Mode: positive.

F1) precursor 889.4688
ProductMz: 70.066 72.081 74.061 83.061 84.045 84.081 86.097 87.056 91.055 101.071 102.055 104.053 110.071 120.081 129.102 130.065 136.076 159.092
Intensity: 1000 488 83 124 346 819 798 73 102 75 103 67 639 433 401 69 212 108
Small ions: 159.092 C10H11N2+, 130.065 C9H8N+, 120.081 C8H10N+, 110.071 C5H8N3+, 102.055 C4H8NO2+, 101.071 C4H9N2O+, 91.055 C7H7+, 87.056 C3H7N2O+, 86.097 C5H12N+, 84.081 C5H10N+, 84.045 C4H6NO+, 83.061 C4H7N2+, 74.061 C3H8NO+, 72.081 C4H10N+, 70.066 C4H8N+. Possible markers: 120.081 (phenylalanine immonium), 110.071 (histidine immonium), 86.097 (leucine or isoleucine immonium). Observed at 2.5 min.

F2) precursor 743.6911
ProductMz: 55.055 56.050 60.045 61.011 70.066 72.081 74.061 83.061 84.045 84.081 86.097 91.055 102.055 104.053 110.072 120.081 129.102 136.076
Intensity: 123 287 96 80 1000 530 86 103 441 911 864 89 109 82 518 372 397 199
Small ions: 120.081 C8H10N+, 110.072 C5H8N3+, 102.055 C4H8NO2+, 91.055 C7H7+, 86.097 C5H12N+, 84.081 C5H10N+, 84.045 C4H6NO+, 83.061 C4H7N2+, 74.061 C3H8NO+, 72.081 C4H10N+, 70.066 C4H8N+, 60.045 C2H6NO+, 56.050 C3H6N+, 55.055 C4H7+. Possible markers: 120.081 (phenylalanine immonium), 110.072 (histidine immonium), 86.097 (leucine or isoleucine immonium). Observed at 2.6 min.

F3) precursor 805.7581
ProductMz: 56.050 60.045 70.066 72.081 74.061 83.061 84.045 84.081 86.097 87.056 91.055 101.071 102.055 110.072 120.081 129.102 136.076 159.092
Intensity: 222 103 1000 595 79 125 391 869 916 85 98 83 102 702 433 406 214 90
Small ions: 159.092 C10H11N2+, 120.081 C8H10N+, 110.072 C5H8N3+, 102.055 C4H8NO2+, 101.071 C4H9N2O+, 91.055 C7H7+, 87.056 C3H7N2O+, 86.097 C5H12N+, 84.081 C5H10N+, 84.045 C4H6NO+, 83.061 C4H7N2+, 74.061 C3H8NO+, 72.081 C4H10N+, 70.066 C4H8N+, 60.045 C2H6NO+, 56.050 C3H6N+. Possible markers: 120.081 (phenylalanine immonium), 110.072 (histidine immonium), 84.081 (lysine or pipecolate immonium). Observed at 2.6 min.

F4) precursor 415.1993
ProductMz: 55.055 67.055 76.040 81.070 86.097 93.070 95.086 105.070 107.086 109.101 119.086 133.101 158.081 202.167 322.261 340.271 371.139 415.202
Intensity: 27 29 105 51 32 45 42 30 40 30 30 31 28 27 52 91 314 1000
Small ions: 133.101 C10H13+, 119.086 C9H11+, 109.101 C8H13+, 107.086 C8H11+, 105.070 C8H9+, 95.086 C7H11+, 93.070 C7H9+, 86.097 C5H12N+, 81.070 C6H9+, 76.040 C2H6NO2+, 67.055 C5H7+, 55.055 C4H7+. Observed at 2.6 min.

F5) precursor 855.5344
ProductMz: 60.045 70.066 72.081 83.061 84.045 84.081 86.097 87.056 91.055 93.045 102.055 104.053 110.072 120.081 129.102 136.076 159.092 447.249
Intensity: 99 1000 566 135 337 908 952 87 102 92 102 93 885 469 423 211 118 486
Small ions: 159.092 C10H11N2+, 120.081 C8H10N+, 110.072 C5H8N3+, 102.055 C4H8NO2+, 93.045 C5H5N2+, 91.055 C7H7+, 87.056 C3H7N2O+, 86.097 C5H12N+, 84.081 C5H10N+, 84.045 C4H6NO+, 83.061 C4H7N2+, 72.081 C4H10N+, 70.066 C4H8N+, 60.045 C2H6NO+. Possible markers: 120.081 (phenylalanine immonium), 110.072 (histidine immonium), 84.081 (lysine or pipecolate immonium). Observed at 2.7 min.

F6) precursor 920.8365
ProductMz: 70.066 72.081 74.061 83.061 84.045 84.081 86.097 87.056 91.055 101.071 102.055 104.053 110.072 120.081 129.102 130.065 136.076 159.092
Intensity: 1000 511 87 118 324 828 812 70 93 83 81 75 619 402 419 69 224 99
Small ions: 159.092 C10H11N2+, 130.065 C9H8N+, 120.081 C8H10N+, 110.072 C5H8N3+, 102.055 C4H8NO2+, 101.071 C4H9N2O+, 91.055 C7H7+, 87.056 C3H7N2O+, 86.097 C5H12N+, 84.081 C5H10N+, 84.045 C4H6NO+, 83.061 C4H7N2+, 74.061 C3H8NO+, 72.081 C4H10N+, 70.066 C4H8N+. Possible markers: 120.081 (phenylalanine immonium), 110.072 (histidine immonium), 84.081 (lysine or pipecolate immonium). Observed at 2.7 min.

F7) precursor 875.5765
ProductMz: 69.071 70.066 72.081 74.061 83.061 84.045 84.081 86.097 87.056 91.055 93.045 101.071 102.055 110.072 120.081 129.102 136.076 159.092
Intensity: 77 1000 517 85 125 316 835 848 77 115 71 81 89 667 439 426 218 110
Small ions: 159.092 C10H11N2+, 120.081 C8H10N+, 110.072 C5H8N3+, 102.055 C4H8NO2+, 101.071 C4H9N2O+, 93.045 C5H5N2+, 91.055 C7H7+, 87.056 C3H7N2O+, 86.097 C5H12N+, 84.081 C5H10N+, 84.045 C4H6NO+, 83.061 C4H7N2+, 74.061 C3H8NO+, 72.081 C4H10N+, 70.066 C4H8N+, 69.071 C5H9+. Possible markers: 120.081 (phenylalanine immonium), 110.072 (histidine immonium), 84.081 (lysine or pipecolate immonium). Observed at 2.7 min.

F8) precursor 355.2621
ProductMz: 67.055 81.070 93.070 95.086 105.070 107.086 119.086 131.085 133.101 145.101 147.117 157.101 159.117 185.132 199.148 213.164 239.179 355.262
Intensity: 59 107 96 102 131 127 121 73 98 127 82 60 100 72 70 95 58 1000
Tentative composition C17H40O5P+. Possibly formed in the source. Confidence 0.86. Observed at 3.1 min.
Fragment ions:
  67.055 C5H7+
  81.070 C6H9+
  93.070 C7H9+
  95.086 C7H11+
  105.070 C8H9+
  107.086 C8H11+
  119.086 C9H11+
  131.085 C10H11+
  133.101 C10H13+
  145.101 C11H13+
  147.117 C11H15+
  159.117 C12H15+ (loss of C5H25O5P)
  355.262 precursor

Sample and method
Source: Golden Syrian hamster
Instrument: Q Exactive Plus
Study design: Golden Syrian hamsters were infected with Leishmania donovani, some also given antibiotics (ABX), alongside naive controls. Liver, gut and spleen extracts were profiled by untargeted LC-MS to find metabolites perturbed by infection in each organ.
This injection: health: infected with Leishmania donovani; method: C8 column, positive mode, Q Exactive Plus; treatment: no antibiotics; material: gut
Project: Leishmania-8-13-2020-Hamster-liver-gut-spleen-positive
